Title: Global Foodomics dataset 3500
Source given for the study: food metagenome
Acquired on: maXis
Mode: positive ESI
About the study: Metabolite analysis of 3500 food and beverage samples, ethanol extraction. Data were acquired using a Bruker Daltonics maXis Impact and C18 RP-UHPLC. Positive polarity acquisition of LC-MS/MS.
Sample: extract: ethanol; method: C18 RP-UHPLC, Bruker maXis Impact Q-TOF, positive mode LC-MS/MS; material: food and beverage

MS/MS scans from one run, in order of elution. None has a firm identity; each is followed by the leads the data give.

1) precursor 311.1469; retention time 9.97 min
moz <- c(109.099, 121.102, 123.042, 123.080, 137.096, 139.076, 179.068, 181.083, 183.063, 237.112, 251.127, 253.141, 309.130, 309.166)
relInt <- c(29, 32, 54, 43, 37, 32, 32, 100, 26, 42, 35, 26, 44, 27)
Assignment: Tentative composition C14H24NaO6+. (p = 0.76).
Peaks: 123.080 C8H11O+ (loss of C6H13NaO5) | 137.096 C9H13O+ (loss of C5H11NaO5) | 179.068 C8H12NaO3+ (loss of C6H12O3) | 181.083 C8H14NaO3+ (loss of C6H10O3) | 183.063 C7H12NaO4+ (loss of C7H12O2) | 237.112 C13H17O4+ (loss of CH7NaO2) | 251.127 C14H19O4+ (loss of H5NaO2) | 253.141 C12H22NaO4+ (loss of C2H2O2)

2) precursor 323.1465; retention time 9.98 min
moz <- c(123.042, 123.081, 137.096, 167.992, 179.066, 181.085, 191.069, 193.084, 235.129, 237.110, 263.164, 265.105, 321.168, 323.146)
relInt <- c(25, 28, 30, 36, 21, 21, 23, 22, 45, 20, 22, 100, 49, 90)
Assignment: Tentative composition C15H24NaO6+. A better scan would help confirm this. (p = 0.78).
Peaks: 123.081 C8H11O+ | 137.096 C9H13O+ (loss of C6H11NaO5) | 181.085 C10H13O3+ (loss of C5H11NaO3) | 235.129 C12H20NaO3+ (loss of C3H4O3) | 237.110 C11H18NaO4+ (loss of C4H6O2) | 265.105 C12H18NaO5+ (loss of C3H6O) | 323.146 C15H24NaO6+ precursor

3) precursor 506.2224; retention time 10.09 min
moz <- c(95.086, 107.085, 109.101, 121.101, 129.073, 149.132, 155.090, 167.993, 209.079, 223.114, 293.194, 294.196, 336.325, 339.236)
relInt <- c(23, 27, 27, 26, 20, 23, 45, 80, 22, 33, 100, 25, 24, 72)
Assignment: Low-mass fragments fit 149.132 C11H17+, 121.101 C9H13+, 109.101 C8H13+, 107.085 C8H11+, 95.086 C7H11+.

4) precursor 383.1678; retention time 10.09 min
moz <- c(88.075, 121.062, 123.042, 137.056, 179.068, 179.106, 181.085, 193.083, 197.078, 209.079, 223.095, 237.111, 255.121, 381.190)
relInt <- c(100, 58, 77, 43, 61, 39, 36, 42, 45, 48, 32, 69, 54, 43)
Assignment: Ion C17H28NaO8+, likely [M+Na]+ of C17H28O8; structure open. (p = 0.86).
Peaks: 121.062 C6H10NaO+ | 137.056 C6H10NaO2+ | 179.068 C8H12NaO3+ | 179.106 C11H15O2+ | 181.085 C10H13O3+ | 193.083 C9H14NaO3+ (loss of C8H14O5) | 197.078 C8H14NaO4+ (loss of C9H14O4) | 209.079 C9H14NaO4+ (loss of C8H14O4) | 223.095 C10H16NaO4+ (loss of C7H12O4) | 237.111 C13H17O4+ (loss of C4H11NaO4)

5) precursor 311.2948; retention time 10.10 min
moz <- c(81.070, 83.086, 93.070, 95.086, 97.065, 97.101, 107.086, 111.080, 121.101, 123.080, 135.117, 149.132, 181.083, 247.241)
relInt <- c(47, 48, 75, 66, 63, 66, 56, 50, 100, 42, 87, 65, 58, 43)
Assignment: Ion C20H39O2+, likely [M+H]+ of C20H38O2; structure open. Class: Fatty Acyls. (p = 0.82).
Peaks: 81.070 C6H9+ | 83.086 C6H11+ | 93.070 C7H9+ | 95.086 C7H11+ | 97.065 C6H9O+ | 97.101 C7H13+ | 107.086 C8H11+ | 111.080 C7H11O+ | 121.101 C9H13+ (loss of C11H26O2) | 123.080 C8H11O+ (loss of C12H28O) | 135.117 C10H15+ (loss of C10H24O2) | 149.132 C11H17+ (loss of C9H22O2) | 247.241 C18H31+ (loss of C2H8O2)

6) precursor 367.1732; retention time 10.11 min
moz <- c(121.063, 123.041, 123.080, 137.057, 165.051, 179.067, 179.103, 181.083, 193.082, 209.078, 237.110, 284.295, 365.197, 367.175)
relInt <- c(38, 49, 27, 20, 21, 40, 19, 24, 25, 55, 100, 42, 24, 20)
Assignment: Tentative composition C17H28NaO7+. The call may need more than this one scan. (p = 0.63).
Peaks: 121.063 C6H10NaO+ | 123.080 C8H11O+ | 137.057 C6H10NaO2+ | 165.051 C7H10NaO3+ | 179.067 C8H12NaO3+ (loss of C9H16O4) | 181.083 C8H14NaO3+ (loss of C9H14O4) | 193.082 C9H14NaO3+ (loss of C8H14O4) | 209.078 C9H14NaO4+ (loss of C8H14O3) | 237.110 C11H18NaO4+ (loss of C6H10O3) | 367.175 C17H28NaO7+ precursor

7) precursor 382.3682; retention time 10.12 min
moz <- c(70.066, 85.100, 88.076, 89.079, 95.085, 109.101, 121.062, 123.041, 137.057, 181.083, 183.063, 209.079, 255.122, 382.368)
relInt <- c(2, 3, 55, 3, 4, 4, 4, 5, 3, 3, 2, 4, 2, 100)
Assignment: Tentative composition C24H48NO2+. A better scan would help confirm this. (p = 0.81).
Peaks: 85.100 C6H13+ | 88.076 C4H10NO+ | 95.085 C7H11+ | 109.101 C8H13+ | 382.368 C24H48NO2+ precursor

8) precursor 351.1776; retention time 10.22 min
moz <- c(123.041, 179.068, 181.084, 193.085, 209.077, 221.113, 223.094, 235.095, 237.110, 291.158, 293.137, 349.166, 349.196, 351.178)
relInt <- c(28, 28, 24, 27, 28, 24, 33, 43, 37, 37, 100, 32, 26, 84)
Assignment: Ion C17H28NaO6+, likely [M+Na]+ of C17H28O6; structure open.

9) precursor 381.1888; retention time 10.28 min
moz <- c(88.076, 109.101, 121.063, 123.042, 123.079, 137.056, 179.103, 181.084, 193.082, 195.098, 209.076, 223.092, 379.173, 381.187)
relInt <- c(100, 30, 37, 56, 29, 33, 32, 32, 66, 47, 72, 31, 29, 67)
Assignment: Low-mass fragments fit 109.101 C8H13+, 88.076 C4H10NO+.

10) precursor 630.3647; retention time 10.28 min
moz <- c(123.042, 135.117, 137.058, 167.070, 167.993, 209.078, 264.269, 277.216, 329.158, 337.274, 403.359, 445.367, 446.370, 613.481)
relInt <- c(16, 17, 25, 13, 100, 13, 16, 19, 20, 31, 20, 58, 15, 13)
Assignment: Low-mass fragments fit 167.070 C9H11O3+, 135.117 C10H15+.

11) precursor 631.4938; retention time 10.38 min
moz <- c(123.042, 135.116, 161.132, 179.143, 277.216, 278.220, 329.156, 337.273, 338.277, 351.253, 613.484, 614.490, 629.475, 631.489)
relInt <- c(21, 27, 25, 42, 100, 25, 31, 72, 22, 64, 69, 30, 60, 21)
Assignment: Tentative composition C39H67O6+.
Peaks: 135.116 C10H15+ | 161.132 C12H17+ | 179.143 C12H19O+ | 277.216 C18H29O2+ | 337.273 C21H37O3+ | 351.253 C21H35O4+ | 613.484 C39H65O5+ (loss of H2O) | 614.490 C39H66O5+• | 631.489 C39H67O6+ precursor

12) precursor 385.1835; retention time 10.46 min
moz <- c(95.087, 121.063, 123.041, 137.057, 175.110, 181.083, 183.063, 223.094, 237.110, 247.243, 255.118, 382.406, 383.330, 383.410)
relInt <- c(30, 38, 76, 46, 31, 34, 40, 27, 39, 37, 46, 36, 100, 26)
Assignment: Not annotated.

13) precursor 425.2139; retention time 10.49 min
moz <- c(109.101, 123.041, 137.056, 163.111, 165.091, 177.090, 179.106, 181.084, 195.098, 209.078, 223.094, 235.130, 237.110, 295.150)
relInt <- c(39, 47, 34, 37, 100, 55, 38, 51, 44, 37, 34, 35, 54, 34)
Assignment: Ion C20H34NaO8+, likely [M+Na]+ of C20H34O8; structure open. A better scan would help confirm this. (p = 0.80).
Peaks: 109.101 C8H13+ | 137.056 C6H10NaO2+ | 163.111 C11H15O+ | 165.091 C10H13O2+ | 177.090 C11H13O2+ | 179.106 C11H15O2+ | 181.084 C8H14NaO3+ | 195.098 C9H16NaO3+ | 209.078 C9H14NaO4+ | 223.094 C10H16NaO4+ | 235.130 C12H20NaO3+ (loss of C8H14O5) | 237.110 C11H18NaO4+ (loss of C9H16O4) | 295.150 C14H24NaO5+ (loss of C6H10O3)

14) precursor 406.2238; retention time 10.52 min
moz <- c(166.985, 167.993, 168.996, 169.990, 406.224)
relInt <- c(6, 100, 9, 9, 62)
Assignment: Tentative composition C23H36NOS2+. (p = 0.50).
Peaks: 167.993 C7H6NS2+ | 406.224 C23H36NOS2+ precursor
Structure candidates for C23H35NOS2 [M+H]+, most likely first: CCCCCCCCCCCCCCCC(=O)Sc1nc2ccccc2s1 (in silico) 0.15 | other 0.85

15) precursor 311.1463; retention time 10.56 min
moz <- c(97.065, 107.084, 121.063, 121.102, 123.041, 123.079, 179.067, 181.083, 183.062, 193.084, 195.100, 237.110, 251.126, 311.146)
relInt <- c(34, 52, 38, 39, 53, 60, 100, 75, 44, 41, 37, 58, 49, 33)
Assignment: Tentative composition C14H24NaO6+. (p = 0.54).
Peaks: 97.065 C6H9O+ | 107.084 C8H11+ | 121.063 C6H10NaO+ (loss of C8H14O5) | 121.102 C9H13+ (loss of C5H11NaO6) | 123.079 C6H12NaO+ (loss of C8H12O5) | 179.067 C8H12NaO3+ (loss of C6H12O3) | 181.083 C8H14NaO3+ (loss of C6H10O3) | 183.062 C7H12NaO4+ (loss of C7H12O2) | 193.084 C9H14NaO3+ (loss of C5H10O3) | 195.100 C11H15O3+ (loss of C3H9NaO3) | 237.110 C11H18NaO4+ (loss of C3H6O2) | 251.126 C12H20NaO4+ (loss of C2H4O2) | 311.146 C14H24NaO6+ precursor

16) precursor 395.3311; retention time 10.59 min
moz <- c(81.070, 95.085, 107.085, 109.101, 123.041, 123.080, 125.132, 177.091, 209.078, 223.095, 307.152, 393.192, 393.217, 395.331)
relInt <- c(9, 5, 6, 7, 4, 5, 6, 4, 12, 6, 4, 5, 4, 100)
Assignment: Tentative composition C28H43O+.

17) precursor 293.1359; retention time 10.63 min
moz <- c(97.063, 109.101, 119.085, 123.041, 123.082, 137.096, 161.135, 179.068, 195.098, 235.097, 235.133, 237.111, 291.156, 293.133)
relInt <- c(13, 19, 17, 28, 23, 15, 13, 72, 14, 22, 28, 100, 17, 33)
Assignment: Tentative composition C14H22NaO5+. Another ion of the same compound would help confirm this. (p = 0.53).
Peaks: 97.063 C4H10NaO+ (loss of C10H12O4) | 109.101 C8H13+ (loss of C6H9NaO5) | 119.085 C9H11+ (loss of C5H11NaO5) | 137.096 C9H13O+ (loss of C5H9NaO4) | 179.068 C8H12NaO3+ (loss of C6H10O2) | 195.098 C9H16NaO3+ (loss of C5H6O2) | 235.133 C14H19O3+ (loss of H3NaO2) | 237.111 C13H17O4+ (loss of CH5NaO) | 293.133 C14H22NaO5+ precursor

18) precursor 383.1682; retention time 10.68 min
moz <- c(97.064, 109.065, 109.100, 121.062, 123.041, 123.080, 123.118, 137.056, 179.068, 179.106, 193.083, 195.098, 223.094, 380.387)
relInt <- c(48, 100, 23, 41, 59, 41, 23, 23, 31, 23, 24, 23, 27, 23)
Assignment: Tentative composition C19H27O8+. The call may need more than this one scan.

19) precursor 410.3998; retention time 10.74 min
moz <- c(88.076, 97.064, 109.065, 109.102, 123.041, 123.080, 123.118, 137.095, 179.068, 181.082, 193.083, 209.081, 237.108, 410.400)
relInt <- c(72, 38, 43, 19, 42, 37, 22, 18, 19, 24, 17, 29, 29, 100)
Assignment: Low-mass fragments fit 109.065 C7H9O+, 88.076 C4H10NO+.

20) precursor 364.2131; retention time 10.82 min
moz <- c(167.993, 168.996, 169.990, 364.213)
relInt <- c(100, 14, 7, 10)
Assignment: Ion C21H34NS2+, likely [M+H]+ of C21H33NS2; structure open. (p = 0.75).
Peaks: 167.993 C7H6NS2+ (loss of C14H28) | 364.213 C21H34NS2+ precursor
Structure candidates for C21H33NS2 [M+H]+, most likely first: CCCCCCCCCCCCCCSc1nc2ccccc2s1 (in silico) 0.20 | other 0.80

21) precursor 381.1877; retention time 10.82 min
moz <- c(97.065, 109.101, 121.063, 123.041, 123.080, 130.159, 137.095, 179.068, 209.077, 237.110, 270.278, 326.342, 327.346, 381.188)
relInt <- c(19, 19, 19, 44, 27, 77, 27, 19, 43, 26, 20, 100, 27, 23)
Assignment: Tentative composition C18H30NaO7+. The call may need more than this one scan. (p = 0.56).
Peaks: 97.065 C6H9O+ | 109.101 C8H13+ | 121.063 C6H10NaO+ | 123.080 C8H11O+ | 179.068 C8H12NaO3+ | 209.077 C9H14NaO4+ (loss of C9H16O3) | 237.110 C11H18NaO4+ (loss of C7H12O3) | 381.188 C18H30NaO7+ precursor

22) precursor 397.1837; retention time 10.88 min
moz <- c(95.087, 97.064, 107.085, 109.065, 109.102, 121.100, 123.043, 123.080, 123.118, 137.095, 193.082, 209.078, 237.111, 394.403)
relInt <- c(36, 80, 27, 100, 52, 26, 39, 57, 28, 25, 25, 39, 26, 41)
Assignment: Low-mass fragments fit 121.100 C9H13+, 109.065 C7H9O+, 107.085 C8H11+. Tentative formulas, best first: C18H30NaO8+, score 0.12.

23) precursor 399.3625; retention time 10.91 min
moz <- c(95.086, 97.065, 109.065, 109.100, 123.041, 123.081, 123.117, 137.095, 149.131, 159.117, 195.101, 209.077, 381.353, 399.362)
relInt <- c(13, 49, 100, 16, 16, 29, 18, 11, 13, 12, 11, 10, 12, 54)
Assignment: Ion formula C28H47O+; adduct and structure open. Class: Steroids and steroid derivatives. A better scan would help confirm this. (p = 0.96).
Peaks: 97.065 C6H9O+ | 109.065 C7H9O+ | 109.100 C8H13+ | 123.117 C9H15+ | 149.131 C11H17+ | 159.117 C12H15+ | 399.362 C28H47O+ precursor
Structure candidates for C28H46O [M+H]+, most likely first: CCC(C)CCCC(C)C1CCC2C3CCC4=CC(=O)CCC4(C)C3CCC12C 0.21 | campest-4-en-3-one, CC(C)C(C)CCC(C)C1CCC2C3CCC4=CC(=O)CCC4(C)C3CCC12C 0.10 | Dihydrotachysterol, CC1CCC(O)CC1=CC=C1CCCC2(C)C1CCC2C(C)C=CC(C)C(C)C 0.04 | CCC(CCCC(C)C)C1CCC2C3CCC4=CC(=O)CCC4(C)C3CCC12C 0.04 | CC(C)CCCC(C)C1CCC2C3C(C)CC4=CC(=O)CCC4(C)C3CCC12C 0.03 | other 0.58

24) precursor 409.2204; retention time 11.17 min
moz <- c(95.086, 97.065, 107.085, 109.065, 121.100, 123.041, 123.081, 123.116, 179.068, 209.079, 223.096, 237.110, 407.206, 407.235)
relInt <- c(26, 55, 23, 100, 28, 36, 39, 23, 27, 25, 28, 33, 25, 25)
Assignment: Low-mass fragments fit 123.116 C9H15+, 123.081 C8H11O+, 109.065 C7H9O+, 107.085 C8H11+, 97.065 C6H9O+, 95.086 C7H11+.

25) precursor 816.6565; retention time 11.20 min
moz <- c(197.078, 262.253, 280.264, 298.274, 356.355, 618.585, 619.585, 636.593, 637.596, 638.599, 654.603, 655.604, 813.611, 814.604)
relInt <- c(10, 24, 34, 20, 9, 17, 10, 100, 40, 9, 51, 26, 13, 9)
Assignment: A weak lead: HexCer 40:1;O4, C46H89NO10, [M+H]+. (p = 0.64).
Peaks: 262.253 C18H32N+ | 280.264 C18H34NO+ | 298.274 C18H36NO2+ | 636.593 C40H78NO4+ (loss of C6H12O6) | 654.603 C40H80NO5+ (loss of C6H10O5)

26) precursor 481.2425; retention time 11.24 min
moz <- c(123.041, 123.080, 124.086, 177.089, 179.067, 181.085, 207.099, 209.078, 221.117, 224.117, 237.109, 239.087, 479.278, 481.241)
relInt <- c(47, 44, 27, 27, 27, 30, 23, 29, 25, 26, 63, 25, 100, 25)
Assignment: Low-mass fragments fit 124.086 C6H10N3+, 123.080 C8H11O+.

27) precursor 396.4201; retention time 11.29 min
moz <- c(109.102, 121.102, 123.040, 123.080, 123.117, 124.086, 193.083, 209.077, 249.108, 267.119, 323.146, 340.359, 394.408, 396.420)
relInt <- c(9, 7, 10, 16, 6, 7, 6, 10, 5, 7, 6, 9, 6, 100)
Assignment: Ion formula C26H54NO+; adduct and structure open. A better scan would help confirm this.

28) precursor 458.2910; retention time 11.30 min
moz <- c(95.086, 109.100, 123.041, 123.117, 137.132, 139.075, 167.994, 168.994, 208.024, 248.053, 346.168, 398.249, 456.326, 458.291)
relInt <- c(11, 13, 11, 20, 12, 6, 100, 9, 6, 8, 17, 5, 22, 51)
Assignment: Low-mass fragments fit 137.132 C10H17+, 123.117 C9H15+, 95.086 C7H11+.

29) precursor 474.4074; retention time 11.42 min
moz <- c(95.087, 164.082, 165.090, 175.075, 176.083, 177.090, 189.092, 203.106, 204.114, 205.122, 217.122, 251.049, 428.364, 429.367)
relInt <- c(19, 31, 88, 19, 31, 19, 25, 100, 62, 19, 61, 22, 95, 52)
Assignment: Losses from the precursor: C2H6O to 428.364. Tentative formulas, best first: C27H57NO3P+, score 0.09.
